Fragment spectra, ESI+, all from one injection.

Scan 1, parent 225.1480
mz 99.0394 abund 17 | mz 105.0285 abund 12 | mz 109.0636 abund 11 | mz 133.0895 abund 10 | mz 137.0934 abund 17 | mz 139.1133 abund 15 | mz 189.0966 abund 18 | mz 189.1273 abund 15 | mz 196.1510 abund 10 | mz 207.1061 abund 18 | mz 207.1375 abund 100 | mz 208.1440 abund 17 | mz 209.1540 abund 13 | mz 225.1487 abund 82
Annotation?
Best ion formula, uncertain: C13H21O3+. Eluted at 3.0 min.

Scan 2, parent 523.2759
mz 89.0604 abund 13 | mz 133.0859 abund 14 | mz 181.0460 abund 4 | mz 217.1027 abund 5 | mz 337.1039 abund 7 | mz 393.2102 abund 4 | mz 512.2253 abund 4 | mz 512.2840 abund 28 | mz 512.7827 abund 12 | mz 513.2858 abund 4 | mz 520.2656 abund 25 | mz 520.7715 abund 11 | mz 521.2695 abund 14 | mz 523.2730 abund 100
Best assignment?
By mass alone: 133.0859 C6H13O3+, 89.0604 C4H9O2+. No confident formula. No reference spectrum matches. Eluted at 3.0 min.

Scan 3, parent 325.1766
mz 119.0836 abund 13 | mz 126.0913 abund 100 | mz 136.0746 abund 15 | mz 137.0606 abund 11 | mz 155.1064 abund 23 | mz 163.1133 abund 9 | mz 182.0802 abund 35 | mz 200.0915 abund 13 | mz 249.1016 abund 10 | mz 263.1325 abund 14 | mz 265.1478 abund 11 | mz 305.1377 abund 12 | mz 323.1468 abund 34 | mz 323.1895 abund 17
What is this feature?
By mass alone: 126.0913 C7H12NO+. No confident formula. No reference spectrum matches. Eluted at 2.7 min.

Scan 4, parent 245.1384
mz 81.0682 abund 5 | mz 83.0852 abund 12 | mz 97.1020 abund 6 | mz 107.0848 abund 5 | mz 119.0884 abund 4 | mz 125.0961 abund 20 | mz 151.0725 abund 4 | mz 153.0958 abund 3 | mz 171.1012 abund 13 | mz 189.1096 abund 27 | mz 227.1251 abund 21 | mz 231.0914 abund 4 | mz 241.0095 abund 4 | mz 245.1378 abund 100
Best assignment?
Composition C12H21O5+; not identified further. Eluted at 2.8 min.

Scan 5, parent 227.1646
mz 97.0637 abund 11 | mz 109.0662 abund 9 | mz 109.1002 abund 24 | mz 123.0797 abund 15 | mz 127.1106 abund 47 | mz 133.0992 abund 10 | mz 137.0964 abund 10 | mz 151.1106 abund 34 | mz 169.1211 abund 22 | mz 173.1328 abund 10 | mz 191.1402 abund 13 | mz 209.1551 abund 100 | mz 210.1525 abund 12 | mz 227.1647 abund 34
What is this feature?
Ion C13H23O3+, likely [M+H]+ of C13H22O3; structure open. Eluted at 2.8 min.

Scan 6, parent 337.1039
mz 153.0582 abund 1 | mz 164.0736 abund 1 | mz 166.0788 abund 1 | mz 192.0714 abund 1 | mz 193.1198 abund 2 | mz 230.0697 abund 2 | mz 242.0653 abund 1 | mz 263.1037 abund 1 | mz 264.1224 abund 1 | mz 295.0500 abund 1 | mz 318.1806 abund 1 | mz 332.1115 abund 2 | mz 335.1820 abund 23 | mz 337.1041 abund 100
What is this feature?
Best ion formula, uncertain: C18H18NaO5+. A better scan would help confirm this. Eluted at 3.2 min.

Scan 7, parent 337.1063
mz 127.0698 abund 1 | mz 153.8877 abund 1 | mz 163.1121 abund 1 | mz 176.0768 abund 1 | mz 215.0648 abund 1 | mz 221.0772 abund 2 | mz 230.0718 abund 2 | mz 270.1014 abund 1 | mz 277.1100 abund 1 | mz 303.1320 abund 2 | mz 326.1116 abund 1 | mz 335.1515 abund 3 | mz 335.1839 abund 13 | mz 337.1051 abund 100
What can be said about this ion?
Best ion formula, uncertain: C18H18NaO5+. A better scan would help confirm this. Eluted at 3.2 min.

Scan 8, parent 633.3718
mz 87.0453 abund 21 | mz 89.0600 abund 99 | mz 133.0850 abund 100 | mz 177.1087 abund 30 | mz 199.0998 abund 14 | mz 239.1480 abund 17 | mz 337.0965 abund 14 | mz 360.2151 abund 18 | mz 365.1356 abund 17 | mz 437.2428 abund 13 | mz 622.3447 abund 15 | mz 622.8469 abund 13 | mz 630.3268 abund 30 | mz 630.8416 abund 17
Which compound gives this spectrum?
Best ion formula, uncertain: C28H57O15+. A better scan would help confirm this. Eluted at 3.3 min.

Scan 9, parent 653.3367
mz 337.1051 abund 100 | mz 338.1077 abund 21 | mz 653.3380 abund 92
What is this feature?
Best ion formula, uncertain: C28H54NaO15+. This ion alone may not settle the call. Eluted at 2.8 min.

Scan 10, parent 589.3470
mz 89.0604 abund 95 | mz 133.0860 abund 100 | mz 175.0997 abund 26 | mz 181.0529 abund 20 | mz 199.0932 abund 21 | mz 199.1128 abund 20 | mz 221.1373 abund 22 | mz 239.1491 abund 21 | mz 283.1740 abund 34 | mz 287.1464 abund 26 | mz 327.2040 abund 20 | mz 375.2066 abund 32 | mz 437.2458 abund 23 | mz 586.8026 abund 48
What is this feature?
By mass alone: 133.0860 C6H13O3+, 89.0604 C4H9O2+. No confident formula. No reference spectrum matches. Eluted at 3.2 min.

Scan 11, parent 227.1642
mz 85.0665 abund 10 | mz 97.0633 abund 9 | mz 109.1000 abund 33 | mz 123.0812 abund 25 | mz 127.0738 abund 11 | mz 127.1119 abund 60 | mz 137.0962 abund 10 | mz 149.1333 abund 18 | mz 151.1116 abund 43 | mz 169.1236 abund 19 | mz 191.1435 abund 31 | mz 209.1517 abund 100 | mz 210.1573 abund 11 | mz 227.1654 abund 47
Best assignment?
Ion C13H23O3+, likely [M+H]+ of C13H22O3; structure open. A better scan would help confirm this. Eluted at 2.8 min.
Peak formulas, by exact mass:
- 109.1000: C8H13+
- 123.0812: C8H11O+
- 127.1119: C8H15O+
- 137.0962: C9H13O+ (C4H10O2 lost)
- 149.1333: C11H17+ (C2H6O3 lost)
- 151.1116: C10H15O+ (C3H8O2 lost)
- 191.1435: C13H19O+ (2 H2O lost)
- 227.1654: C13H23O3+ (precursor)

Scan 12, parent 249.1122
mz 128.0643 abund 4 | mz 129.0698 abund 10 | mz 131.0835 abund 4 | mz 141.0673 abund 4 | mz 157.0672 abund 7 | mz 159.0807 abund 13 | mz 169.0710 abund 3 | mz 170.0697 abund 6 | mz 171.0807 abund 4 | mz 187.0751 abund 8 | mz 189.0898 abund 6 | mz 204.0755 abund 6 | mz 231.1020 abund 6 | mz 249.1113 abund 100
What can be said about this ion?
Composition C14H17O4+; not identified further. A better scan would help confirm this. Eluted at 2.7 min.

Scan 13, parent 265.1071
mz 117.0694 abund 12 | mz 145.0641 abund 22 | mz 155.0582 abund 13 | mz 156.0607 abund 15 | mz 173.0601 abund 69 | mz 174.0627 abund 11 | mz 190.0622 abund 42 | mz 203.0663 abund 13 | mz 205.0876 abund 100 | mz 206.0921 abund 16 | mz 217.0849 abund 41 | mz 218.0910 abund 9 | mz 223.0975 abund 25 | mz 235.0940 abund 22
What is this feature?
Composition C14H17O5+; not identified further. A better scan would help confirm this. Eluted at 2.9 min.
Peak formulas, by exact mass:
- 117.0694: C9H9+
- 145.0641: C10H9O+
- 173.0601: C11H9O2+ (C3H8O3 lost)
- 190.0622: C11H10O3+•
- 217.0849: C13H13O3+ (CH4O2 lost)
- 223.0975: C12H15O4+ (C2H2O lost)

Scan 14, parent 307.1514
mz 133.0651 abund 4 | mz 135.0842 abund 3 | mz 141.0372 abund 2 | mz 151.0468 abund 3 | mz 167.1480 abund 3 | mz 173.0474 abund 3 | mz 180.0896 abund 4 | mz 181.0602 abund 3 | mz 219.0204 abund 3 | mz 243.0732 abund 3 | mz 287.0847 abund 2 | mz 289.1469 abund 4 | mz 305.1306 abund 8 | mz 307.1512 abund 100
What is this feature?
Best ion formula, uncertain: C15H24NaO5+. A better scan would help confirm this. Eluted at 2.9 min.

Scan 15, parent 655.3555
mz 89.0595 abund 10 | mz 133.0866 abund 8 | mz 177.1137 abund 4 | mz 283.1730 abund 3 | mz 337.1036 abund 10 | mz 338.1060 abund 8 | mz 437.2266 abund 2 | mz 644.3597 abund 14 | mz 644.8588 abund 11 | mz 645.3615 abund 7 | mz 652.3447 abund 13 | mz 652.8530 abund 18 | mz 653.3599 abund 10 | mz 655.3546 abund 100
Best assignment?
By mass alone: 133.0866 C6H13O3+, 89.0595 C4H9O2+. No confident formula. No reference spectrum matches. Eluted at 3.3 min.

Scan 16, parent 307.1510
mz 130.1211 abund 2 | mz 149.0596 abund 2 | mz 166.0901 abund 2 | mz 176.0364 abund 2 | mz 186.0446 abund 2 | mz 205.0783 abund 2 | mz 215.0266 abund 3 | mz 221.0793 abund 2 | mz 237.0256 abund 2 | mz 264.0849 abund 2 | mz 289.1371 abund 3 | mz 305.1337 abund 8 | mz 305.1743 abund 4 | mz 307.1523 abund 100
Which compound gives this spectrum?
Best ion formula, uncertain: C15H24NaO5+. Eluted at 2.9 min.

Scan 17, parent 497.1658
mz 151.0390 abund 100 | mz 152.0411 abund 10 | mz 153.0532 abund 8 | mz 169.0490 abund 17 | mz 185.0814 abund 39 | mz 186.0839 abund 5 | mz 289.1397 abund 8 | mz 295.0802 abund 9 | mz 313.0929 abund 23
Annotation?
[M+H]+ of C23H28O12; a weak lead is COc1cc(C(=O)OCC2OC(Oc3cc(OC)c(OC)c(OC)c3)C(O)C(O)C2O)ccc1O or something close to it. Class: Tannins. Eluted at 3.2 min.
Peak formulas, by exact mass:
- 151.0390: C8H7O3+
- 169.0490: C8H9O4+
- 185.0814: C9H13O4+
- 295.0802: C14H15O7+
- 313.0929: C14H17O8+
Candidates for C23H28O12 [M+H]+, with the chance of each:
- 51% COc1cc(C(=O)OCC2OC(Oc3cc(OC)c(OC)c(OC)c3)C(O)C(O)C2O)ccc1O
- 49% something else

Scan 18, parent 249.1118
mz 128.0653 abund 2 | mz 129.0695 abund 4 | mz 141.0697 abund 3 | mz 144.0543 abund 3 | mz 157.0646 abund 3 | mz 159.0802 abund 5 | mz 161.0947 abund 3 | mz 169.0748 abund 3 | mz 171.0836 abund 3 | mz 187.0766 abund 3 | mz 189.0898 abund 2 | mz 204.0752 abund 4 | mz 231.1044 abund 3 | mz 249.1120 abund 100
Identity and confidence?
Composition C14H17O4+; not identified further. A better scan would help confirm this. Eluted at 2.7 min.

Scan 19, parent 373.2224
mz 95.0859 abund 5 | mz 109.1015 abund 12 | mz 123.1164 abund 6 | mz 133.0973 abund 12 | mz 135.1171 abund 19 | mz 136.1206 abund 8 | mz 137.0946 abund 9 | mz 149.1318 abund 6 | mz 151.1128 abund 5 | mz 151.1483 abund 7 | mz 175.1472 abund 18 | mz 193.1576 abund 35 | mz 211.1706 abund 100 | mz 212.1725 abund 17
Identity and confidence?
Composition C19H33O7+; not identified further. Eluted at 3.0 min.

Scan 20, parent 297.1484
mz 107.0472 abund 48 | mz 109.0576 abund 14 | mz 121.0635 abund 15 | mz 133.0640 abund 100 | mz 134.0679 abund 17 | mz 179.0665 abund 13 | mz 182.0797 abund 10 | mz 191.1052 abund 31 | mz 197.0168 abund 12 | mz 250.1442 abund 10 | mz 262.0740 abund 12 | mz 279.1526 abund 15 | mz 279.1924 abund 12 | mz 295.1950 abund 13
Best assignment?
Best ion formula, uncertain: C19H21O3+. Eluted at 3.1 min.

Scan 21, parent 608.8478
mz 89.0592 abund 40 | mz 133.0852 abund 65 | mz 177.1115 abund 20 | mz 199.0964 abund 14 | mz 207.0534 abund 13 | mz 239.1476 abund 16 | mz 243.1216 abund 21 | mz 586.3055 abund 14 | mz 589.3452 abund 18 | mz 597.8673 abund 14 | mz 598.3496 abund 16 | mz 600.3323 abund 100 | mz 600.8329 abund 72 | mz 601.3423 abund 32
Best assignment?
By mass alone: 89.0592 C4H9O2+. No confident formula. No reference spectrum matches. Eluted at 3.2 min.

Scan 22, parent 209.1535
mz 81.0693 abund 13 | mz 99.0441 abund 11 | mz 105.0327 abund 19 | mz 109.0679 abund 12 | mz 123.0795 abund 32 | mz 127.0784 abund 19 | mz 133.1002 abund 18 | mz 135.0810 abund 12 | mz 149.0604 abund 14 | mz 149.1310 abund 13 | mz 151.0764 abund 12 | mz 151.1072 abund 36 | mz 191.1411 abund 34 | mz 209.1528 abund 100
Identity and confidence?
Composition C13H21O2+; not identified further. Eluted at 2.8 min.

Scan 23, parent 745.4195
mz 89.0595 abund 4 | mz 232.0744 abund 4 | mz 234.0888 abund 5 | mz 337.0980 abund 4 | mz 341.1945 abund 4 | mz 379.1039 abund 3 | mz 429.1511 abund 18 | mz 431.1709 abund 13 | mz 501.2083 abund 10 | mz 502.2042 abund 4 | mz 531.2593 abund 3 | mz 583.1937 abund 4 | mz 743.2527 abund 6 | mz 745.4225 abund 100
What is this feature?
Best ion formula, uncertain: C32H66NaO17+. This ion alone may not settle the call. Eluted at 3.0 min.

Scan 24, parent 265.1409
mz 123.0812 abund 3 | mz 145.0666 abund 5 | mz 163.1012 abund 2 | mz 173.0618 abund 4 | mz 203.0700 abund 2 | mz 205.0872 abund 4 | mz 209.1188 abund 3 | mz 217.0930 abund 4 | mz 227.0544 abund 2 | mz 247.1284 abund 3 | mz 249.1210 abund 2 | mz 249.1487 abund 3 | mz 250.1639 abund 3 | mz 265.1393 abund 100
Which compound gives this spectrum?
Best ion formula, uncertain: C13H22NaO4+. A better scan would help confirm this. Eluted at 3.0 min.

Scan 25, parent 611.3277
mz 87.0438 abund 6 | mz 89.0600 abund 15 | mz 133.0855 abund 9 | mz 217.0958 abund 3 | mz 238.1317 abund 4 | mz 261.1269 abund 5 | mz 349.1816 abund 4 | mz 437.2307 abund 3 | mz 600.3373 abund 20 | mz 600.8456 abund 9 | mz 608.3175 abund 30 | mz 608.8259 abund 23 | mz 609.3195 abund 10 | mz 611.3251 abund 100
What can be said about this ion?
Best ion formula, uncertain: C26H52NaO14+. This ion alone may not settle the call. Eluted at 3.2 min.

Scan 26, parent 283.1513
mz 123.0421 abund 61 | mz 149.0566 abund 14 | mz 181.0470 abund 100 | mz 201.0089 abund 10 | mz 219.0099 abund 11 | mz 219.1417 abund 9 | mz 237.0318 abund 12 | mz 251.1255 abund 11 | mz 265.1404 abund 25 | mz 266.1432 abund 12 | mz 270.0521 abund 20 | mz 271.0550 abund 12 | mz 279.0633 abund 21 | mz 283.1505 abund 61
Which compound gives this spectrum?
Mass differences fit H2O to 265.1404, CH4O to 251.1255. No confident formula. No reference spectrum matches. Eluted at 2.7 min.

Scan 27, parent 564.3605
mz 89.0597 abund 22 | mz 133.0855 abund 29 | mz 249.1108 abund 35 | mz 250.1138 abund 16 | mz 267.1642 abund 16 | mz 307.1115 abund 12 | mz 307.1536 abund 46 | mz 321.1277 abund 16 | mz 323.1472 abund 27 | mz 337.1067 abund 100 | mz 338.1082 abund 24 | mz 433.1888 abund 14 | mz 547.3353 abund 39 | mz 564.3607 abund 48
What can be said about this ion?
Composition C24H54NO13+; not identified further. A better scan would help confirm this. Eluted at 2.7 min.

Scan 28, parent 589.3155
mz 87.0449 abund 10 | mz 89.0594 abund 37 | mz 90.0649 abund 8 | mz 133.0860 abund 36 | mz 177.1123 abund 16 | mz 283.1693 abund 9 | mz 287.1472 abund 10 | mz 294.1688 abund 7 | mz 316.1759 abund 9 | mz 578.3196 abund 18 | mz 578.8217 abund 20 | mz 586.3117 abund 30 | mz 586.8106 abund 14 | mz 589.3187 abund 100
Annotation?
By mass alone: 133.0860 C6H13O3+, 89.0594 C4H9O2+, 87.0449 C4H7O2+. No confident formula. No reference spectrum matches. Eluted at 3.2 min.

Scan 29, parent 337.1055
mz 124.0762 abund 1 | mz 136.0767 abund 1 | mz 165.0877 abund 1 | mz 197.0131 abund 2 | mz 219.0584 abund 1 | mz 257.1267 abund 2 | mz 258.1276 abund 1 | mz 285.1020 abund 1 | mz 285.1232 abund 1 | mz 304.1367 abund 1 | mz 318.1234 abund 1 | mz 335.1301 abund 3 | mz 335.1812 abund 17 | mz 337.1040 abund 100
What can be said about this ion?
Best ion formula, uncertain: C18H18NaO5+. A better scan would help confirm this. Eluted at 3.3 min.

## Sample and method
Organism or sample type: Homo sapiens
Acquired on: maXis
Material: feces
Study: Danone fermentation study
Repository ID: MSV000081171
